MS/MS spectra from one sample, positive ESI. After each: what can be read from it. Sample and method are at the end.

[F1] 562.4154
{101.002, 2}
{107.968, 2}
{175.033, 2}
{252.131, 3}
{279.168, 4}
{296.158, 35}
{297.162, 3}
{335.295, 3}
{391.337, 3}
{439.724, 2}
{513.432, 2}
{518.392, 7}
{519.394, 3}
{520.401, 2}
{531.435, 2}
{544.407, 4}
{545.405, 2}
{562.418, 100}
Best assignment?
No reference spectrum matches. Ranked ion formulas (unconfirmed): C32H56N3O5+ (76% of fragment height). Precursor loses H2O to 544.407. Eluted at 698 s.

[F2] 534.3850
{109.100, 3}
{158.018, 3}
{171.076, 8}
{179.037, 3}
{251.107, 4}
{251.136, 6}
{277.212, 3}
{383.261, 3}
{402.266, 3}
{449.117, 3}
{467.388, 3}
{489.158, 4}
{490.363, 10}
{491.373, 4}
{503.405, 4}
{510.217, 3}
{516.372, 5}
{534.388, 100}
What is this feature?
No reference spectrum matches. Ranked ion formulas (unconfirmed): C30H52N3O5+ (73% of fragment height). Precursor loses H2O to 516.372. Eluted at 659 s.

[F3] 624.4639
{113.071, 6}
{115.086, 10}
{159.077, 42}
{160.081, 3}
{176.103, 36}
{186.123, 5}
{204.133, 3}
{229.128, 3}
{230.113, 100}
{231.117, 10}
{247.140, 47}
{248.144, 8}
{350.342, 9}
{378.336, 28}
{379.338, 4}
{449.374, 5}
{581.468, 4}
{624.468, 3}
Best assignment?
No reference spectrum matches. Ranked ion formulas (unconfirmed): C38H62N3O4+ (93% of fragment height). Small ions: 115.086 C5H11N2O+. Eluted at 722 s.

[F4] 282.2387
{95.084, 100} = C7H11+ loss of C10H21NO2
{96.088, 8}
{97.100, 20} = C7H13+ loss of C10H19NO2
{100.038, 4}
{109.100, 47} = C8H13+ loss of C9H19NO2
{110.103, 4}
{111.115, 6} = C8H15+ loss of C9H17NO2
{114.054, 8}
{123.116, 17} = C9H15+ loss of C8H17NO2
{137.132, 6} = C10H17+ loss of C7H15NO2
{151.147, 4}
{180.080, 3}
{191.086, 7}
{192.094, 12}
{203.085, 4}
{220.088, 13}
{238.253, 10} = C16H32N+ loss of CO2
{239.257, 2}
Identity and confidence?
Best ion formula, uncertain: C17H32NO2+. This scan alone may not settle the call. Eluted at 714 s.

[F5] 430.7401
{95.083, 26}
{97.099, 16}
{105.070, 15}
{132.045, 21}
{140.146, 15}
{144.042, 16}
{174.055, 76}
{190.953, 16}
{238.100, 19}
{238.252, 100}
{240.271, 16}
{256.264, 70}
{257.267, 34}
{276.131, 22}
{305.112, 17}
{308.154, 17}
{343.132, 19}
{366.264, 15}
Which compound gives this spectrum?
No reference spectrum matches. Formula: undetermined. Small ions: 105.070 C8H9+, 97.099 C7H13+. Eluted at 602 s.

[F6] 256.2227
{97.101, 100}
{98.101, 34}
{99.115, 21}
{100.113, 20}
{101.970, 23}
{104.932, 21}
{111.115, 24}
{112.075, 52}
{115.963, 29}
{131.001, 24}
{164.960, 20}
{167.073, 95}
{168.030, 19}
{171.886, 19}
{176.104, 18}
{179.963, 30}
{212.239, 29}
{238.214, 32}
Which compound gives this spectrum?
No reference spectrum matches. Formula: undetermined. Precursor loses H2O to 238.214. Small ions: 111.115 C8H15+, 99.115 C7H15+. Eluted at 697 s.

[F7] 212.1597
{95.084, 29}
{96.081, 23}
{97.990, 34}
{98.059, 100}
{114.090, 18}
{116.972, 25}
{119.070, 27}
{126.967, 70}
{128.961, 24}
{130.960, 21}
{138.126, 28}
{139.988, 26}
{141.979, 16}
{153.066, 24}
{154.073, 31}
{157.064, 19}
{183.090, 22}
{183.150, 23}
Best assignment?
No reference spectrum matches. Formula: undetermined. Eluted at 716 s.

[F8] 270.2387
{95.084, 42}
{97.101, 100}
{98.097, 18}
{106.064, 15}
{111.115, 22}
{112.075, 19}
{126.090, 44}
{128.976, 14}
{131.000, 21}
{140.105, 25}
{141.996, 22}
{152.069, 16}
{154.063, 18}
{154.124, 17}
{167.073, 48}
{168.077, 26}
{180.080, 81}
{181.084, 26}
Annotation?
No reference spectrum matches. Formula: undetermined. Small ions: 111.115 C8H15+. Eluted at 741 s.

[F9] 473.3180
{95.084, 39} = C7H11+
{121.106, 13}
{129.102, 13} = C6H13N2O+
{134.043, 27} = C4H8NO4+
{142.087, 15} = C7H12NO2+
{175.035, 24} = C5H7N2O5+
{199.063, 12}
{200.053, 12} = C8H10NO5+
{217.080, 20} = C8H13N2O5+
{239.237, 13} = C16H31O+
{308.254, 12} = C19H34NO2+ loss of C5H11NO5
{312.287, 100} = C19H38NO2+ loss of C5H7NO5
{322.275, 26} = C20H36NO2+ loss of C4H9NO5
{340.283, 33} = C20H38NO3+ loss of C4H7NO4
{358.214, 18}
{432.122, 12}
{448.151, 12}
{455.312, 17} = C24H43N2O6+ loss of H2O
Identity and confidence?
Best ion formula, uncertain: C24H45N2O7+. Eluted at 675 s.

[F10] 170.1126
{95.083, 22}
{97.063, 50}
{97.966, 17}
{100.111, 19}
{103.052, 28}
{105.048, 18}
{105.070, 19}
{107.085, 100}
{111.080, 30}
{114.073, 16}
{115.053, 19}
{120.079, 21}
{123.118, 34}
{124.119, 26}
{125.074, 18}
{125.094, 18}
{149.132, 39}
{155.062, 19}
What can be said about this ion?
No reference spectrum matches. Formula: undetermined. Small ions: 100.111 C6H14N+. Eluted at 574 s.

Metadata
Sample origin: Photorhabdus or Xenorhabdus
Acquired on: impact
Preparation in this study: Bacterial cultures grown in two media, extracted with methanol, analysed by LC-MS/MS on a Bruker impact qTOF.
Material: bacterial culture extract
Method: Bruker impact qTOF LC-MS/MS
Extract: methanol
Title: PhotoXeno Thai screen
